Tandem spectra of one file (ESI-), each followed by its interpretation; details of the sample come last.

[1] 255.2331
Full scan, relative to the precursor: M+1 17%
59.0135=100% C2H3O2-;
255.2326=86% C16H31O2- precursor;
116.9721=5%;
156.9902=3%;
157.9097=3%;
51.9094=2%
What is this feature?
Ion C16H31O2-, likely [M-H]- of C16H32O2; structure open. Observed at 11.4 min. Energy setting: 35.
Ranked candidates for C16H32O2 [M-H]-: Palmitic acid, CCCCCCCCCCCCCCCC(=O)O 35%; Tetradecyl acetate, CCCCCCCCCCCCCCOC(C)=O 11%; not listed 54%

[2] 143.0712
59.0135=100% C2H3O2- (loss of C5H8O);
80.9164=5%;
61.0176=4%;
57.9616=3%
Which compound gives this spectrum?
Ion C7H11O3-, likely [M-H]- of C7H12O3; structure open. The spectrum may be mixed. Observed at 11.4 min. Energy setting: 35.

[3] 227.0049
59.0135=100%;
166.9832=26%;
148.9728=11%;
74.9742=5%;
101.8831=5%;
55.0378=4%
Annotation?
Unknown. The spectrum may be mixed. Observed at 11.3 min. Energy setting: 35.

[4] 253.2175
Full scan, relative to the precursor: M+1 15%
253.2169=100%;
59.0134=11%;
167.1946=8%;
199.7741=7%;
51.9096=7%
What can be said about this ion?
Tentative composition C16H29O2-. Observed at 11.3 min. Energy setting: 35.

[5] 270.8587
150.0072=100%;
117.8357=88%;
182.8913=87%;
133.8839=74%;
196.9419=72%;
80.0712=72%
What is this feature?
Reads as inorganic or metal-containing ion. Observed at 11.3 min. Energy setting: 35.

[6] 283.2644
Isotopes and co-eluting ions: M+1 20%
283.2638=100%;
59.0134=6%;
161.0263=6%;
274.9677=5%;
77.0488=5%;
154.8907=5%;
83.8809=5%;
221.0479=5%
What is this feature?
Ion formula C18H35O2-; adduct and structure open. Observed at 11.4 min. Energy setting: 35.

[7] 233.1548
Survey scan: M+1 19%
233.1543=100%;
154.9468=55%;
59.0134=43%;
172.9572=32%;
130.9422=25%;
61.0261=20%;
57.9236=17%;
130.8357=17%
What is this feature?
Tentative composition C15H21O2-. A better scan would help confirm this. Some main peaks are unassigned, so the spectrum may be mixed. Observed at 11.4 min. Energy setting: 35.

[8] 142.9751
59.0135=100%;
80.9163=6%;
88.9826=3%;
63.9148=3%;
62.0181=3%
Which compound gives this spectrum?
Tentative composition C2H4ClO5-. This ion alone may not settle the call. The spectrum may be mixed. Observed at 11.4 min. Energy setting: 35.

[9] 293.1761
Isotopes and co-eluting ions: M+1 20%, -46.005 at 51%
221.1546=100% C14H21O2- (loss of C3H4O2);
236.1049=89% C13H16O4-•;
220.1468=43% C14H20O2-•;
96.9690=29%;
209.0680=22%;
176.8983=21%;
272.1894=21%;
85.0032=21%;
260.9166=20%
What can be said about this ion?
Ion formula C17H25O4-; adduct and structure open. A better scan would help confirm this. Observed at 11.4 min. Energy setting: 35.

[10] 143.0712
59.0135=100% C2H3O2- (loss of C5H8O);
80.9164=4%;
100.0595=3%
Best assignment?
Ion C7H11O3-, likely [M-H]- of C7H12O3; structure open. The spectrum may be mixed. Observed at 11.3 min. Energy setting: 35.

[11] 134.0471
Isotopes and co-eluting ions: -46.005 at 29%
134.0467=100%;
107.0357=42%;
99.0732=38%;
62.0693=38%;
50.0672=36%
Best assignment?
Tentative composition C5H4N5-. Observed at 11.3 min. Energy setting: 35.

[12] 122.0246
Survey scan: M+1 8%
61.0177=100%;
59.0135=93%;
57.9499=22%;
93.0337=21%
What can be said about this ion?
Ion formula C6H4NO2-; adduct and structure open. A better scan would help confirm this. Observed at 11.4 min. Energy setting: 35.

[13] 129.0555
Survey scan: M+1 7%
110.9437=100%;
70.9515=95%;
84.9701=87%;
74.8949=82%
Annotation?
Ion formula C6H9O3-; adduct and structure open. A better scan would help confirm this. Some main peaks are unassigned, so the spectrum may be mixed. Observed at 11.3 min. Energy setting: 35.

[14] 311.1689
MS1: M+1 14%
311.1681=100% C17H27O3S- precursor;
59.0133=38% C2H3O2-;
183.0115=36% C8H7O3S-;
172.1125=12%;
266.0320=12%;
130.8391=12%;
127.0965=12%
Best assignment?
Ion C17H27O3S-, likely [M-H]- of C17H28O3S; structure open. Likely class: Benzene and substituted derivatives. A better scan would help confirm this. Observed at 11.4 min. Energy setting: 35.
Ranked candidates for C17H28O3S [M-H]-: 4-undecan-3-ylbenzenesulfonic acid, CCCCCCCCC(CC)c1ccc(S(=O)(=O)O)cc1 5%; C11-LAS, CCCCCCC(CCCC)c1ccc(S(=O)(=O)O)cc1 5%; 4-undecan-4-ylbenzenesulfonic acid, CCCCCCCC(CCC)c1ccc(S(=O)(=O)O)cc1 (in silico) 3%; 4-undecylbenzenesulfonic acid, CCCCCCCCCCCc1ccc(S(=O)(=O)O)cc1 3%; not listed 84%

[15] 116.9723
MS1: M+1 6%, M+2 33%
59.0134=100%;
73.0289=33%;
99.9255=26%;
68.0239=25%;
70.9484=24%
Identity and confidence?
No annotation. Observed at 11.4 min. Energy setting: 35.

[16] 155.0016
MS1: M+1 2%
59.0135=100% C2H3O2- (loss of CH4O3S);
76.9695=2%
What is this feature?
Tentative composition C3H7O5S-. The call may need more than this one scan. Observed at 11.4 min. Energy setting: 35.
Ranked candidates for C3H8O5S [M-H]-: LLQ, O=S(=O)(O)CC(O)CO 45%; 2,2-dihydroxypropane-1-sulfonic acid, CC(O)(O)CS(=O)(=O)O 3%; not listed 52%

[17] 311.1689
311.1680=100% C17H27O3S- precursor;
183.0114=38% C8H7O3S-;
59.0134=21% C2H3O2-;
227.1715=10%
Annotation?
Tentative composition C17H27O3S-. A better scan would help confirm this. The spectrum may be mixed. Observed at 11.3 min. Energy setting: 35.

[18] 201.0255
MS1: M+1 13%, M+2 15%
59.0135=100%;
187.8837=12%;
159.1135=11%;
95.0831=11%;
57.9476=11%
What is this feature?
Unknown. Observed at 11.4 min. Energy setting: 35.

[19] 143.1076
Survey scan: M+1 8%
59.0135=100% C2H3O2- (loss of C6H12);
143.1073=35% C8H15O2- precursor;
123.8599=3%;
65.0551=3%
Identity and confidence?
Ion C8H15O2-, likely [M-H]- of C8H16O2; structure open. Observed at 11.4 min. Energy setting: 35.
Ranked candidates for C8H16O2 [M-H]-: Hexyl acetate, CCCCCCOC(C)=O 25%; not listed 75%

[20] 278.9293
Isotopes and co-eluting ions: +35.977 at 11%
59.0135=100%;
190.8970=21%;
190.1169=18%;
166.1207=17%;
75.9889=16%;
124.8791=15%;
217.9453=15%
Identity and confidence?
Reads as salt cluster ion (C4H6O8ClNaK-). A better scan would help confirm this. Observed at 11.3 min. Energy setting: 35.

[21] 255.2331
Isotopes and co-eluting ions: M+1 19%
59.0135=100% C2H3O2-;
255.2325=81% C16H31O2- precursor;
156.9905=6%;
68.9854=3%;
104.0340=3%;
192.8638=3%;
60.0168=3%;
106.9048=2%
What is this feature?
Ion formula C16H31O2-; adduct and structure open. A better scan would help confirm this. Observed at 11.4 min. Energy setting: 35.
Ranked candidates for C16H32O2 [M-H]-: Tetradecyl acetate, CCCCCCCCCCCCCCOC(C)=O 20%; tetradecan-2-yl acetate, CCCCCCCCCCCCC(C)OC(C)=O 4%; not listed 76%

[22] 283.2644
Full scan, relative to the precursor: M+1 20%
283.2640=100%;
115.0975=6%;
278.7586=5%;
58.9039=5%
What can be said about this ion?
Tentative composition C18H35O2-. Observed at 11.4 min. Energy setting: 35.

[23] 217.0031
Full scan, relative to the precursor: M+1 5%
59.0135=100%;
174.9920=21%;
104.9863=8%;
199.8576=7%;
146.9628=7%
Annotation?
Neutral losses: C2H2O to 174.9920. Observed at 11.4 min. Energy setting: 35.

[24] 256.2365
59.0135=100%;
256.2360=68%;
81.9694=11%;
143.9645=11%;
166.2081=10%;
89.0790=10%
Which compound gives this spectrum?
Ion formula C16H31O2-; adduct and structure open. The selected precursor is its M+1 isotope peak. Observed at 11.4 min. Energy setting: 35.

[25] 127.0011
59.0135=100% C2H3O2- acetate or sugar cross-ring ion;
94.0725=19%;
115.0269=19%;
62.8939=19%;
79.9346=19%
Identity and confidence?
[M+Na-2H]- of C3H6O4, probably Glyceric acid, O=C(O)C(O)CO. This ion alone may not settle the call. Observed at 11.4 min. Energy setting: 35.

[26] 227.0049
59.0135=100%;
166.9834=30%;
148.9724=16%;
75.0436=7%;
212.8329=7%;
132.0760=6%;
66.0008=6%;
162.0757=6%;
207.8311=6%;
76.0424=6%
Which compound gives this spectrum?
Neutral losses: C2H4O2 to 166.9834. Ranked ion formulas (unconfirmed): C6H11O5S2-, score 0.15. The spectrum may be mixed. Observed at 11.4 min. Energy setting: 35.

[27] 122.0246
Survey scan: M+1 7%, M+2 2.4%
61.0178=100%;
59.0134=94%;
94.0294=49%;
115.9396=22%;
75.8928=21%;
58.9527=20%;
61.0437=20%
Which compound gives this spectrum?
Ion C6H4NO2-, likely [M-H]- of C6H5NO2; structure open. Observed at 11.3 min. Energy setting: 35.

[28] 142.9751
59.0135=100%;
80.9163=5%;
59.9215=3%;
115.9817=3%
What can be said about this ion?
Tentative composition C2H4ClO5-. This ion alone may not settle the call. The spectrum may be mixed. Observed at 11.4 min. Energy setting: 35.

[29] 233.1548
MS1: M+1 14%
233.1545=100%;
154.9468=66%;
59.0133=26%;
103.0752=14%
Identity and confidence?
Ion formula C15H21O2-; adduct and structure open. Observed at 11.3 min. Energy setting: 35.

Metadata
Source: Vibrio cholerae
Mass spectrometer: Thermo Fusion Orbitrap
Sample: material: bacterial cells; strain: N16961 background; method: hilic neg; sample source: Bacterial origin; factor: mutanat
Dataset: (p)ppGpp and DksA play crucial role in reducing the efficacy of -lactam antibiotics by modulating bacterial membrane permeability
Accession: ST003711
